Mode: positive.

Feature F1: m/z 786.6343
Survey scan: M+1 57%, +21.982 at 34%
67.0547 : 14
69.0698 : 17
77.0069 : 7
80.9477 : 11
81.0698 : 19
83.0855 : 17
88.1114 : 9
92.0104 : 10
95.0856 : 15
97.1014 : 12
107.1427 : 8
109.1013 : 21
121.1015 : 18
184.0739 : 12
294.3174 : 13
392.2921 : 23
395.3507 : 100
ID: A weak lead: PE O-40:2, C45H88NO7P, [M+H]+. This scan alone may not settle the call. Estimated probability 0.53. Retention 22.6 min. Energy setting: 30.
Peaks:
  67.0547: C5H7+
  69.0698: C5H9+
  81.0698: C6H9+
  83.0855: C6H11+
  88.1114: C5H14N+
  95.0856: C7H11+
  97.1014: C7H13+
  109.1013: C8H13+
  121.1015: C9H13+
  392.2921: C20H43NO4P+
  395.3507: C25H47O3+

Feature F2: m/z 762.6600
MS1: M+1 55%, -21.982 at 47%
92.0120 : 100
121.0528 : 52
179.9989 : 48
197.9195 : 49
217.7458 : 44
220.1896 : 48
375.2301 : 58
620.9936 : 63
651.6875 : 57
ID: Ion formula probably C47H88NO6+. Some main peaks are unassigned, so the spectrum may be mixed. Retention 22.5 min. Energy setting: 30.

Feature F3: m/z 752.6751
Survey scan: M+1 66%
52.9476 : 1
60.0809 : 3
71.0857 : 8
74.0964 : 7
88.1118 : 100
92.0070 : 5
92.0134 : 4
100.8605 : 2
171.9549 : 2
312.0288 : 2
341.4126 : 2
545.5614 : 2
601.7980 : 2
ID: Ion formula probably C46H90NO6+. Estimated probability 0.79. Retention 22.5 min. Energy setting: 30.
Peaks:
  71.0857: C5H11+

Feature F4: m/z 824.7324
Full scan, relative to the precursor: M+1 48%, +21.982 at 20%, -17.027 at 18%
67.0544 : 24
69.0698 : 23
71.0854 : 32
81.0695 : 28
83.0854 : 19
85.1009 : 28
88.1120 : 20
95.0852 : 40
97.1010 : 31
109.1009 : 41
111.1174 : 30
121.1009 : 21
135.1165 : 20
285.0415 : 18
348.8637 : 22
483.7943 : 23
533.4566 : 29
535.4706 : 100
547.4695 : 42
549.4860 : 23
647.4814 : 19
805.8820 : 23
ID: Ion formula probably C50H98NO7+. Retention 22.4 min. Energy setting: 30.
Peaks:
  67.0544: C5H7+
  69.0698: C5H9+
  71.0854: C5H11+
  81.0695: C6H9+
  83.0854: C6H11+
  85.1009: C6H13+
  95.0852: C7H11+
  97.1010: C7H13+
  109.1009: C8H13+
  111.1174: C8H15+
  121.1009: C9H13+
  135.1165: C10H15+
  535.4706: C34H63O4+
  549.4860: C35H65O4+

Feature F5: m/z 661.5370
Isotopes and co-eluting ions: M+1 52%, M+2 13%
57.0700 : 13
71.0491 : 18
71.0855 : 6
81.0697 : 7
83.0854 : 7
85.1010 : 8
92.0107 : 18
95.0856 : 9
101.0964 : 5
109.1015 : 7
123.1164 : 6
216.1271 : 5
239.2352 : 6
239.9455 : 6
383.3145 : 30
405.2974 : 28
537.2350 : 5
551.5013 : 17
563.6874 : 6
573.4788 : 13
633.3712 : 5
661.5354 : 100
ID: C39H74NaO6+; most likely C39H74O6 as [M+Na]+. No structure assigned. Estimated probability 0.95. Retention 22.6 min. Energy setting: 30.
Peaks:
  57.0700: C4H9+
  71.0491: C4H7O+
  71.0855: C5H11+
  81.0697: C6H9+
  83.0854: C6H11+
  85.1010: C6H13+
  95.0856: C7H11+
  101.0964: C6H13O+
  109.1015: C8H13+
  123.1164: C9H15+
  383.3145: C23H43O4+
  405.2974: C23H42NaO4+
  661.5354: precursor

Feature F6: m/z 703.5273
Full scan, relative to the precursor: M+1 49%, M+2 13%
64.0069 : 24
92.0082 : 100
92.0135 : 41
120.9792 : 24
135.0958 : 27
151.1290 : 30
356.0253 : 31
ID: Ion formula probably C41H76KO6+. Another ion of the same compound would help confirm this. Some main peaks are unassigned, so the spectrum may be mixed. Retention 22.4 min. Energy setting: 30.

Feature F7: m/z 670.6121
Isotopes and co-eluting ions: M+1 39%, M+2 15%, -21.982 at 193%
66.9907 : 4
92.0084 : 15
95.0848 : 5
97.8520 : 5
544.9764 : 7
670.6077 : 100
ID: Composition C42H81NNaO3+; not identified further. Another ion of the same compound would help confirm this. Retention 22.5 min. Energy setting: 30.

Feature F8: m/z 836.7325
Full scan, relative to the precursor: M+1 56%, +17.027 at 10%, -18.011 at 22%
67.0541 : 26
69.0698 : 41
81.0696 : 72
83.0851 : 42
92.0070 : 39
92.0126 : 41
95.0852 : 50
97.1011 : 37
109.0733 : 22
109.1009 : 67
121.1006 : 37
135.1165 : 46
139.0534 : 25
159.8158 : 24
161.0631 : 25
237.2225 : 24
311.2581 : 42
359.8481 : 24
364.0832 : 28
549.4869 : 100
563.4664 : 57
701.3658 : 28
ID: Ion formula probably C51H98NO7+. Estimated probability 0.57. Retention 22.6 min. Energy setting: 30.
Peaks:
  67.0541: C5H7+
  69.0698: C5H9+
  81.0696: C6H9+
  83.0851: C6H11+
  95.0852: C7H11+
  97.1011: C7H13+
  109.1009: C8H13+
  121.1006: C9H13+
  135.1165: C10H15+
  139.0534: C11H7+
  311.2581: C19H35O3+
  549.4869: C35H65O4+
  563.4664: C35H63O5+

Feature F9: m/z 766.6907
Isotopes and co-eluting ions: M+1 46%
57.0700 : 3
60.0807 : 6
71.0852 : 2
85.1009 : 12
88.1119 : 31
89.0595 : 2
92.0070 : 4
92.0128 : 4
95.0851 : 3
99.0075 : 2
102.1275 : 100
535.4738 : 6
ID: Fragments with one fitting formula: 102.1275 C6H16N+, 88.1119 C5H14N+, 85.1009 C6H13+, 60.0807 C3H10N+. No confident formula. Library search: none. Retention 22.6 min. Energy setting: 30.

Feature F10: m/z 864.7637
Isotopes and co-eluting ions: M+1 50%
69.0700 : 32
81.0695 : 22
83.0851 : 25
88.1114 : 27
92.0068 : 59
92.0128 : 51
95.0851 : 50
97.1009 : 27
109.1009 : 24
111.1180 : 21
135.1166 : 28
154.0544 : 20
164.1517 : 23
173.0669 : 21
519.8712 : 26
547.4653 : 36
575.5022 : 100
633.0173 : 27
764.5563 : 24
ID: Ion formula probably C53H102NO7+. This scan alone may not settle the call. Estimated probability 0.90. Retention 22.6 min. Energy setting: 30.
Peaks:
  69.0700: C5H9+
  81.0695: C6H9+
  83.0851: C6H11+
  95.0851: C7H11+
  97.1009: C7H13+
  109.1009: C8H13+
  135.1166: C10H15+
  575.5022: C37H67O4+

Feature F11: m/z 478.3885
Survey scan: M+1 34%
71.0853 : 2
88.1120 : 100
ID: Ion formula probably C29H52NO4+. Estimated probability 0.81. Retention 22.6 min. Energy setting: 30.
Peaks:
  88.1120: C5H14N+

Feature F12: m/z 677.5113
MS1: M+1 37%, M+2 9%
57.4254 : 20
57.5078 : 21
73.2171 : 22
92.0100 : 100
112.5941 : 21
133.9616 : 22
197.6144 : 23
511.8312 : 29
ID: Composition C39H74KO6+; not identified further. Another ion of the same compound would help confirm this. Some main peaks are unassigned, so the spectrum may be mixed. Retention 22.6 min. Energy setting: 30.

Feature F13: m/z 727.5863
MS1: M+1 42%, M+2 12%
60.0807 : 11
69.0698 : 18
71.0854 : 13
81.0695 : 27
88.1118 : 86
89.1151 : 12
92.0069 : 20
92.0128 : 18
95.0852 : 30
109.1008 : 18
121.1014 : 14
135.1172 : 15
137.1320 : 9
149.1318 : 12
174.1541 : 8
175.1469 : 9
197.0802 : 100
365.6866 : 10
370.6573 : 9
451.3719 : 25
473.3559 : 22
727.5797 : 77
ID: Fragments with one fitting formula: 149.1318 C11H17+, 137.1320 C10H17+, 121.1014 C9H13+, 109.1008 C8H13+, 95.0852 C7H11+, 88.1118 C5H14N+, 81.0695 C6H9+, 71.0854 C5H11+, 69.0698 C5H9+, 60.0807 C3H10N+. No confident formula. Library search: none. Retention 22.6 min. Energy setting: 30.

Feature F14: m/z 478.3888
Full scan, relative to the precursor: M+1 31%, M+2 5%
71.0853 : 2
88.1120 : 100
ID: Ion formula probably C29H52NO4+. Estimated probability 0.81. Retention 22.5 min. Energy setting: 30.
Peaks:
  88.1120: C5H14N+

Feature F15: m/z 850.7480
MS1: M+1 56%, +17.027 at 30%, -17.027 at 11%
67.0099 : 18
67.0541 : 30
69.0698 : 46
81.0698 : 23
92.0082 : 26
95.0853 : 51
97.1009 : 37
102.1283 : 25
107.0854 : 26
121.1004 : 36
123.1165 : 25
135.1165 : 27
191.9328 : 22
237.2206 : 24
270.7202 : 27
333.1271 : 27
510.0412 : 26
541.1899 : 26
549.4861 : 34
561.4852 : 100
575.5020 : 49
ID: A weak lead: HexCer 46:1;O2, C52H101NO8, [M+H-H2O]+. This scan alone may not settle the call. Estimated probability 0.69. Retention 22.6 min. Energy setting: 30.
Peaks:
  67.0541: C5H7+
  69.0698: C5H9+
  81.0698: C6H9+
  95.0853: C7H11+
  97.1009: C7H13+
  102.1283: C6H16N+
  107.0854: C8H11+
  121.1004: C9H13+
  123.1165: C9H15+
  135.1165: C10H15+
  237.2206: C16H29O+
  549.4861: C35H65O4+
  561.4852: C36H65O4+
  575.5020: C37H67O4+

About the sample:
Source: Mus musculus
Acquired on: Thermo Q Exactive Orbitrap
Dose: 100 uM
Time: 96 h
Strain: 3T3-L1
Treatment: odd-chain fatty acid mix (FA 15:0, FA 17:0)
Material: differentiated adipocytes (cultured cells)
Genotype: wild type
Dataset: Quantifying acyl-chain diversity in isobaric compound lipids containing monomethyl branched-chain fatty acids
